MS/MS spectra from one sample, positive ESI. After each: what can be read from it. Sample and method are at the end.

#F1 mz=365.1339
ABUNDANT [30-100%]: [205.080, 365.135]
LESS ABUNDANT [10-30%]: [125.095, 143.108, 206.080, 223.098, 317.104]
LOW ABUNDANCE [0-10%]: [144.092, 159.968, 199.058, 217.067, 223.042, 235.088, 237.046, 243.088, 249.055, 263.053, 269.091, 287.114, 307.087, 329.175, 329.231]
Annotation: Best ion formula, uncertain: C20H22NaO5+. Another ion of the same compound would help confirm this. RT 81 s.

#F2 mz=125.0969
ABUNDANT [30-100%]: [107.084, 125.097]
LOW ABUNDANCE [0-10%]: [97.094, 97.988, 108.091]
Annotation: Ion C8H13O+, likely [M+H]+ of C8H12O; structure open. A better scan would help confirm this. RT 76 s.
Peaks: 107.084 = C8H11+ (loss of H2O); 125.097 = C8H13O+ (precursor)

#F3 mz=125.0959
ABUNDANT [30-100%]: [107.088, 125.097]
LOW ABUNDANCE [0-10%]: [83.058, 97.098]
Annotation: Ion C8H13O+, likely [M+H]+ of C8H12O; structure open. RT 74 s.

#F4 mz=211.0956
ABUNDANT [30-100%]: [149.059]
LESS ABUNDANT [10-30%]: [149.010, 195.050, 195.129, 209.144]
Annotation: Best ion formula, uncertain: C11H15O4+. RT 89 s.
Ranked candidates for C11H14O4 [M+H]+: 2-(2-Hydroxyethoxy)ethyl benzoate, O=C(OCCOCCO)c1ccccc1 (0.18); something else (0.82)
Peaks: 149.059 = C9H9O2+ (loss of C2H6O2)

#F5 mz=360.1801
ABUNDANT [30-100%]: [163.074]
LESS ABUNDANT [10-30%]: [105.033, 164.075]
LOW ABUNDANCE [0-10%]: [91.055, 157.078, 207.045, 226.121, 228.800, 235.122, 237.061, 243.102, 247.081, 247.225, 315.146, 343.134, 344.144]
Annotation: [M+NH4]+ of C20H22O5; best candidate, uncertain: Di(propylene glycol) dibenzoate, CC(COCC(C)OC(=O)c1ccccc1)OC(=O)c1ccccc1. RT 67 s.
Ranked candidates for C20H22O5 [M+NH4]+: Di(propylene glycol) dibenzoate, CC(COCC(C)OC(=O)c1ccccc1)OC(=O)c1ccccc1 (0.59); 2-(2-benzoyloxypropoxy)propyl benzoate, CC(COC(=O)c1ccccc1)OCC(C)OC(=O)c1ccccc1 (0.14); 2-(1-benzoyloxypropan-2-yloxy)propyl benzoate, CC(COC(=O)c1ccccc1)OC(C)COC(=O)c1ccccc1 (0.06); 3-(3-benzoyloxypropoxy)propyl benzoate, O=C(OCCCOCCCOC(=O)c1ccccc1)c1ccccc1 (0.04); something else (0.17)
Peaks: 91.055 = C7H7+; 105.033 = C7H5O+; 163.074 = C10H11O2+ (loss of C10H15NO3); 226.121 = C15H16NO+ (loss of C5H10O4); 243.102 = C15H15O3+ (loss of C5H11NO2)

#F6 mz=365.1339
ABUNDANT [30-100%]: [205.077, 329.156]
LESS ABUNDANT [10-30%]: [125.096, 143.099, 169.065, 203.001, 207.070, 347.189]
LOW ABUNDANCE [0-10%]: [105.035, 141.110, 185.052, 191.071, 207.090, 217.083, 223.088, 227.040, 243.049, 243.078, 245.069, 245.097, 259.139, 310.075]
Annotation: Best ion formula, uncertain: C20H22NaO5+. Another ion of the same compound would help confirm this. Some main peaks are unassigned, so the spectrum may be mixed. RT 83 s.

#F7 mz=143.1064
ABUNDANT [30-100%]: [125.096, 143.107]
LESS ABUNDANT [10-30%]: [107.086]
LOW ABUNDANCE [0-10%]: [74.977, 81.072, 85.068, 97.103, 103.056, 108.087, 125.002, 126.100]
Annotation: Ion C8H15O2+, likely [M+H]+ of C8H14O2; structure open. A better scan would help confirm this. RT 75 s.
Ranked candidates for C8H14O2 [M+H]+: gamma-Octanolactone, CCCCC1CCC(=O)O1 (0.09); 3,6-Octanedione, CCC(=O)CCC(=O)CC (0.04); 6-methylheptane-2,5-dione, CC(=O)CCC(=O)C(C)C (0.03); 3-methylheptane-2,6-dione, CC(=O)CCC(C)C(C)=O (0.03); 2,5-Octanedione, CCCC(=O)CCC(C)=O (0.03); something else (0.78)
Peaks: 107.086 = C8H11+ (loss of 2 H2O); 125.096 = C8H13O+ (loss of H2O); 143.107 = C8H15O2+ (precursor)

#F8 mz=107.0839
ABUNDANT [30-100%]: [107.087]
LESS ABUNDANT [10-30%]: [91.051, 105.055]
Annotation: Best ion formula, uncertain: C8H11+. May be an in-source fragment. RT 77 s.

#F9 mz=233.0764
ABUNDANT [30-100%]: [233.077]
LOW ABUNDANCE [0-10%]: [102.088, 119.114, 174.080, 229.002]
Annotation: Best ion formula, uncertain: C11H14NaO4+. Another ion of the same compound would help confirm this. RT 88 s.

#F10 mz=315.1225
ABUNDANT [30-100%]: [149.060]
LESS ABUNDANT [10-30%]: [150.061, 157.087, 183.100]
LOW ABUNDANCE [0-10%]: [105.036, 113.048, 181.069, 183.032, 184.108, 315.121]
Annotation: [M+H]+ of C18H18O5; best candidate, uncertain: Diethylene glycol dibenzoate, O=C(OCCOCCOC(=O)c1ccccc1)c1ccccc1. RT 74 s.
Ranked candidates for C18H18O5 [M+H]+: Diethylene glycol dibenzoate, O=C(OCCOCCOC(=O)c1ccccc1)c1ccccc1 (0.57); something else (0.43)
Peaks: 149.060 = C9H9O2+ (loss of C9H10O3); 157.087 = C8H13O3+ (loss of C10H6O2); 183.100 = C10H15O3+ (loss of C8H4O2); 315.121 = C18H19O5+ (precursor)

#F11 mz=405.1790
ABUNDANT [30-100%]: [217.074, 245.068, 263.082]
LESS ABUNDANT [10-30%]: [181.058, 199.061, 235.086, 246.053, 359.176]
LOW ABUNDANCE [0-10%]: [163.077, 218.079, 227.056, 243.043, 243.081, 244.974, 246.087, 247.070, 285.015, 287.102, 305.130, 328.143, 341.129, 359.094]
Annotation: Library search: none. Formula candidates: C24H25N2O4+ 0.70. If right, neutral C24H24N2O4, [M+H]+. Under C24H25N2O4+: main product ions: 359.176 C23H23N2O2+, 341.129 C22H17N2O2+, 305.130 C19H17N2O2+, 287.102 C15H15N2O4+, 263.082 C16H11N2O2+, 247.070 C12H11N2O4+, 243.081 C18H11O+, 235.086 C15H11N2O+, 163.077 C10H11O2+. Mass differences fit CH2O2 to 359.176. RT 78 s.

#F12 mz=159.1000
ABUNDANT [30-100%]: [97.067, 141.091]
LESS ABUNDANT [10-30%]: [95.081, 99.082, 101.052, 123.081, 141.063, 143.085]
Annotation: Ion C8H15O3+, likely [M+H]+ of C8H14O3; structure open. A better scan would help confirm this. RT 92 s.
Peaks: 99.082 = C6H11O+ (loss of C2H4O2); 123.081 = C8H11O+ (loss of 2 H2O); 141.091 = C8H13O2+ (loss of H2O)

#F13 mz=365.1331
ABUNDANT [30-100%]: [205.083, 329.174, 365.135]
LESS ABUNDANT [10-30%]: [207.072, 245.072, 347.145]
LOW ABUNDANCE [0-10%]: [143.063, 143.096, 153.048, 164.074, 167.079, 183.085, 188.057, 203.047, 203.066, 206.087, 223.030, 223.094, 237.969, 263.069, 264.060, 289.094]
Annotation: Best ion formula, uncertain: C20H22NaO5+. Another ion of the same compound would help confirm this. RT 82 s.

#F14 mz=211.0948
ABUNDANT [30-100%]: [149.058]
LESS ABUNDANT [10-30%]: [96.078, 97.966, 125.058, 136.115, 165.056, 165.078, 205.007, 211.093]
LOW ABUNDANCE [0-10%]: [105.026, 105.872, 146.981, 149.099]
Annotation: Likely 2-(2-Hydroxyethoxy)ethyl benzoate, O=C(OCCOCCO)c1ccccc1 (C11H14O4, [M+H]+). Class: Benzene and substituted derivatives. A better scan would help confirm this. RT 64 s.
Ranked candidates for C11H14O4 [M+H]+: 2-(2-Hydroxyethoxy)ethyl benzoate, O=C(OCCOCCO)c1ccccc1 (0.76); something else (0.24)
Peaks: 125.058 = C7H9O2+ (loss of C4H6O2); 149.058 = C9H9O2+ (loss of C2H6O2); 165.056 = C9H9O3+ (loss of C2H6O)

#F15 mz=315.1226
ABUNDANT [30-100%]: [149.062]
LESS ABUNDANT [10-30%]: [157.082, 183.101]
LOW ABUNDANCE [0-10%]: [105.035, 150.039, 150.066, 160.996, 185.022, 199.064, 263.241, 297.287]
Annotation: Best ion formula, uncertain: C18H19O5+. A better scan would help confirm this. Some main peaks are unassigned, so the spectrum may be mixed. RT 75 s.

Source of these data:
Source given for the study: environmental samples
Mass spectrometer: maXis
Material: soil swab near human cadaver
Method: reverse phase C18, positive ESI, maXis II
Setting: temperate forest facility
Treatment: cadaver decomposition
Study: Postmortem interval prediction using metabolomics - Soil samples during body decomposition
